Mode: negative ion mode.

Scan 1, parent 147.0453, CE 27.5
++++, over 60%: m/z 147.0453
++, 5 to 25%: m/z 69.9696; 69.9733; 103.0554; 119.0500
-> Ion formula C9H7O2-; adduct and structure open.

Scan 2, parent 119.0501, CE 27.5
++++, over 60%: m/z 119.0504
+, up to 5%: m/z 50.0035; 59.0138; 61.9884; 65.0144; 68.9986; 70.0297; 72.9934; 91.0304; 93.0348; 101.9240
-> Ion formula C8H7O-; adduct and structure open.

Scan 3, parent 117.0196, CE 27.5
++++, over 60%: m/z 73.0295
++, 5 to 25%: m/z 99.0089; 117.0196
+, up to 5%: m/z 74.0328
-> Likely Succinic acid, O=C(O)CCC(=O)O (C4H6O4, [M-H]-). Estimated probability 0.73.
Candidates for C4H6O4 [M-H]-, with the chance of each: Succinic acid, O=C(O)CCC(=O)O 0.73; something else 0.27
Peak formulas, by exact mass: 73.0295 C3H5O2- (loss of CO2); 99.0089 C4H3O3- (loss of H2O); 117.0196 C4H5O4- precursor

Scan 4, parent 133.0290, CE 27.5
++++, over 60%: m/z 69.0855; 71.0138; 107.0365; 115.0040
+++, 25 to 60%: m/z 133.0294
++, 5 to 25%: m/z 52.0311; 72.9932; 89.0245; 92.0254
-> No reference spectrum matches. No confident formula. Fragments with one fitting formula: 92.0254 C4H2N3-, 71.0138 C3H3O2-.

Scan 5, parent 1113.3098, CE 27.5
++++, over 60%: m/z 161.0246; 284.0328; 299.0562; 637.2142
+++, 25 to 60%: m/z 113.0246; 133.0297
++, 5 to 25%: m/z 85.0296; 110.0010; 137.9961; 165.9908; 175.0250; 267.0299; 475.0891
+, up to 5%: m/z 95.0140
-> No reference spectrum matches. No confident formula. Fragments with one fitting formula: 113.0246 C5H5O3-, 85.0296 C4H5O2-.

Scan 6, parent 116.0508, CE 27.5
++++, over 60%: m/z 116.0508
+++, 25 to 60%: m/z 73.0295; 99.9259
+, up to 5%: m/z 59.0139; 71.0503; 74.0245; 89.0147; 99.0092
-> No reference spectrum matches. No confident formula.

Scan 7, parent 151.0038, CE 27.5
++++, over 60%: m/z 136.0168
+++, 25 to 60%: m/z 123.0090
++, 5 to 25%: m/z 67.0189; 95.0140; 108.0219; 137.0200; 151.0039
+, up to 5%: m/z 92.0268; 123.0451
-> C7H3O4-; most likely C7H4O4 as [M-H]-. No structure assigned. Some main peaks are unassigned, so the spectrum may be mixed.

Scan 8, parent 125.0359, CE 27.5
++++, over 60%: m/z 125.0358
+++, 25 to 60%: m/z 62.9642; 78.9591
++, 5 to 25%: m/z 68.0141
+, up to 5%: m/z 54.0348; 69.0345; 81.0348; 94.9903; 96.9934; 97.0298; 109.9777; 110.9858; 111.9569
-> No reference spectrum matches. No confident formula. Fragments with one fitting formula: 69.0345 C4H5O-, 68.0141 C3H2NO-.

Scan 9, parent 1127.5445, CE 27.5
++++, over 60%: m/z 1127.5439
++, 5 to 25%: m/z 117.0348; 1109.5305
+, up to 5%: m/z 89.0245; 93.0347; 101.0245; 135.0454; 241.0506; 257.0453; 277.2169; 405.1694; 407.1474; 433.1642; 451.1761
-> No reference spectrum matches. No confident formula. Fragments with one fitting formula: 101.0245 C4H5O3-, 93.0347 C6H5O-, 89.0245 C3H5O3-.

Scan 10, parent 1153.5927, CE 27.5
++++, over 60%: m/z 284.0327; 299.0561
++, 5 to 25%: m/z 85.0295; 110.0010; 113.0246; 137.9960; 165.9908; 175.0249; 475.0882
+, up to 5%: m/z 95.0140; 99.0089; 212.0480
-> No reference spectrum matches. No confident formula. Fragments with one fitting formula: 113.0246 C5H5O3-, 85.0295 C4H5O2-.

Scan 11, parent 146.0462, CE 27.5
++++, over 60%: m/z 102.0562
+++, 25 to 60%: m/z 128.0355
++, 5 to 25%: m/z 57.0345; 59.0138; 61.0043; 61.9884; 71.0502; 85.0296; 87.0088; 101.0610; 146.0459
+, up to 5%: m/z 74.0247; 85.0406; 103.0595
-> Likely glutamic acid, NC(CCC(=O)O)C(=O)O (C5H9NO4, [M-H]-). Estimated probability 0.84.
Candidates for C5H9NO4 [M-H]-, with the chance of each: glutamic acid, NC(CCC(=O)O)C(=O)O 0.84; something else 0.16
Peak formulas, by exact mass: 57.0345 C3H5O- (loss of C2H3NO3); 59.0138 C2H3O2- acetate or sugar cross-ring ion; 71.0502 C4H7O- (loss of CHNO3); 74.0247 C2H4NO2- glycinate; 85.0296 C4H5O2- (loss of CH3NO2); 87.0088 C3H3O3- (loss of C2H5NO); 102.0562 C4H8NO2- (loss of CO2); 128.0355 C5H6NO3- (loss of H2O); 146.0459 C5H8NO4- precursor

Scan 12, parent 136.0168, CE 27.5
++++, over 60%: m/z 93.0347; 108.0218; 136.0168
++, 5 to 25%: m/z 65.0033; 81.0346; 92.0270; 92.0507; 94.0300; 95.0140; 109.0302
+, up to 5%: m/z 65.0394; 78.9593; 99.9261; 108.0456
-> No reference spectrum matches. No confident formula. Neutral losses: CO to 108.0218, CO2 to 92.0270. Fragments with one fitting formula: 95.0140 C5H3O2-.

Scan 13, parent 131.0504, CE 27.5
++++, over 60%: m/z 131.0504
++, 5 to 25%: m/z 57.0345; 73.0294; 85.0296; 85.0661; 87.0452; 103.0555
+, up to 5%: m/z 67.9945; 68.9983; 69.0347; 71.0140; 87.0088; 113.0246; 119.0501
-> C9H7O-; most likely C9H8O as [M-H]-. No structure assigned.

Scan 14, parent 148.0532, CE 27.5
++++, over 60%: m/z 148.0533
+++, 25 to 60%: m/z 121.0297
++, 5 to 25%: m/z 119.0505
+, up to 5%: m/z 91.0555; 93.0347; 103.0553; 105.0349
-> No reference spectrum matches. No confident formula. Fragments with one fitting formula: 93.0347 C6H5O-, 91.0555 C7H7-.

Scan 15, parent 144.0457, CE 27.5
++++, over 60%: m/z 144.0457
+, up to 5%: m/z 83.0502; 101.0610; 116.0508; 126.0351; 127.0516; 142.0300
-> C9H6NO-; most likely C9H7NO as [M-H]-. No structure assigned.

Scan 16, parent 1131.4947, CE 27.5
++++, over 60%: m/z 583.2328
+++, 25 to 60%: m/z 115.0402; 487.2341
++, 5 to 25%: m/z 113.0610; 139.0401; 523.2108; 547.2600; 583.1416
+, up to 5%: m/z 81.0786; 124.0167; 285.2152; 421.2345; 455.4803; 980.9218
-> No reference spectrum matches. No confident formula. Fragments with one fitting formula: 139.0401 C7H7O3-, 115.0402 C5H7O3-, 113.0610 C6H9O2-.

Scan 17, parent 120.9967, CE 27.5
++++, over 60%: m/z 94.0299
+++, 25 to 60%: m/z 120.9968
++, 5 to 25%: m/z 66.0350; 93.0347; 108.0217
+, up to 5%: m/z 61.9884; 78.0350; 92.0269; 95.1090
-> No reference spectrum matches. No confident formula.

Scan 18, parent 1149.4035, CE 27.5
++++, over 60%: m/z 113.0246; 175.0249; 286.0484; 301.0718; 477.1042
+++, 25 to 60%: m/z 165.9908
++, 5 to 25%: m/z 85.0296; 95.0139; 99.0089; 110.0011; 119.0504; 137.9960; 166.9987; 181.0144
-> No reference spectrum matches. No confident formula. Fragments with one fitting formula: 113.0246 C5H5O3-, 99.0089 C4H3O3-, 95.0139 C5H3O2-, 85.0296 C4H5O2-.

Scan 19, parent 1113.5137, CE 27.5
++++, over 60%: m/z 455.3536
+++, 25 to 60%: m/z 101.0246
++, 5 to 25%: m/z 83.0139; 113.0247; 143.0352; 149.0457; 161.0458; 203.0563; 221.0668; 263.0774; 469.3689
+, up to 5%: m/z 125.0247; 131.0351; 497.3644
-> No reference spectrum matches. No confident formula. Fragments with one fitting formula: 161.0458 C6H9O5-, 149.0457 C5H9O5-, 143.0352 C6H7O4-, 113.0247 C5H5O3-, 101.0246 C4H5O3-, 83.0139 C4H3O2-.

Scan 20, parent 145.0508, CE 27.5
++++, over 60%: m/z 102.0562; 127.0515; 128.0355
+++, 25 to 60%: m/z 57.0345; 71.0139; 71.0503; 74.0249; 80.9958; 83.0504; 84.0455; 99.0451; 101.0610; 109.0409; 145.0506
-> Tentative composition C6H9O4-. The call may need more than this one scan.

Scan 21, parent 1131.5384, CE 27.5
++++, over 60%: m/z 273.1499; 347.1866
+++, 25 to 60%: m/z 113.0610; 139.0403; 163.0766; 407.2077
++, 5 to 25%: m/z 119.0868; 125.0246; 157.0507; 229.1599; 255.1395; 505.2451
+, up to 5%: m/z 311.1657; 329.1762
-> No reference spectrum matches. No confident formula. Fragments with one fitting formula: 157.0507 C7H9O4-, 139.0403 C7H7O3-, 125.0246 C6H5O3-, 119.0868 C9H11-, 113.0610 C6H9O2-.

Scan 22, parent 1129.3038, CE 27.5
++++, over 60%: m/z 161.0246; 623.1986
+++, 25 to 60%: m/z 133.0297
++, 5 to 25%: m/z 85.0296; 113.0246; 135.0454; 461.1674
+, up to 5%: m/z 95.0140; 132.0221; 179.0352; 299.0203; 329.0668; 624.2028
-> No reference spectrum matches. No confident formula. Fragments with one fitting formula: 113.0246 C5H5O3-, 85.0296 C4H5O2-.

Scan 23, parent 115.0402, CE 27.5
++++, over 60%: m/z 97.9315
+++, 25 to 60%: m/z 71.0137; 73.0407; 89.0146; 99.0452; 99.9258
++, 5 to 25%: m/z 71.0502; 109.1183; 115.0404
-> Ion formula C5H7O3-; adduct and structure open.

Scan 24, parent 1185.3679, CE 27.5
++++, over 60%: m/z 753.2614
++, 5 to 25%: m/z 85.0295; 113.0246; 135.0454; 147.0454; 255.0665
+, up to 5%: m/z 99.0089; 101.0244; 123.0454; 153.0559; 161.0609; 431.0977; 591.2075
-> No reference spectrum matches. No confident formula. Fragments with one fitting formula: 113.0246 C5H5O3-, 85.0295 C4H5O2-.

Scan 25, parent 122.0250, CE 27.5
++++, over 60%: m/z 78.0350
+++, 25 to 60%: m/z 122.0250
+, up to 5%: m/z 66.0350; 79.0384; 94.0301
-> [M-H]- of C6H5NO2; best candidate, uncertain: nicotinic acid, O=C(O)c1cccnc1. Estimated probability 0.52.
Candidates for C6H5NO2 [M-H]-, with the chance of each: nicotinic acid, O=C(O)c1cccnc1 0.52; Isonicotinic acid, O=C(O)c1ccncc1 0.08; something else 0.40
Peak formulas, by exact mass: 78.0350 C5H4N- (loss of CO2); 94.0301 C5H4NO- (loss of CO); 122.0250 C6H4NO2- precursor

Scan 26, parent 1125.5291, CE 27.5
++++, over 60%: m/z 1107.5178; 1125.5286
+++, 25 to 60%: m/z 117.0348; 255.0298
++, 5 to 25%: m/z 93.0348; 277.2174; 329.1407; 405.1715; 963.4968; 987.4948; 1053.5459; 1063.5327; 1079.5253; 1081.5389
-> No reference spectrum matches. No confident formula. Neutral losses: H2O to 1107.5178, CO2 to 1081.5389, CH2O2 to 1079.5253. Fragments with one fitting formula: 93.0348 C6H5O-.

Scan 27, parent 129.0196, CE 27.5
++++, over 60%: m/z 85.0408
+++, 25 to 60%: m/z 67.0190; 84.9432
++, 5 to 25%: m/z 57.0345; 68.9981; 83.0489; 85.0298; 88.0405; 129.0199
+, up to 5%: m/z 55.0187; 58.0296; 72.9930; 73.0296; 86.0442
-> C5H5O4-; most likely C5H6O4 as [M-H]-. No structure assigned.

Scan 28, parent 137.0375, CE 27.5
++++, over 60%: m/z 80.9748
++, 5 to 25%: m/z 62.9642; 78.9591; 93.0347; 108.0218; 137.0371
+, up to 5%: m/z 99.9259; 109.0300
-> Tentative composition C4H10O3P-. Estimated probability 0.52.
Candidates for C4H11O3P [M-H]-, with the chance of each: CCCCO[PH](=O)O 0.42; something else 0.58
Peak formulas, by exact mass: 78.9591 O3P- (loss of C4H10); 80.9748 H2O3P- (loss of C4H8); 137.0371 C4H10O3P- precursor

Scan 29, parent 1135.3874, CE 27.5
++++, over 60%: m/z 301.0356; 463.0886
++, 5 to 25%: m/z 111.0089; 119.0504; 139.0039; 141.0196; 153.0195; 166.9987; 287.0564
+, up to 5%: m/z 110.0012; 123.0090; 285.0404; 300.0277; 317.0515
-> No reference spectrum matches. No confident formula. Fragments with one fitting formula: 141.0196 C6H5O4-, 111.0089 C5H3O3-.

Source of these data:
Source given for the study: Scutellaria barbata
MS platform: Q Exactive
Dataset: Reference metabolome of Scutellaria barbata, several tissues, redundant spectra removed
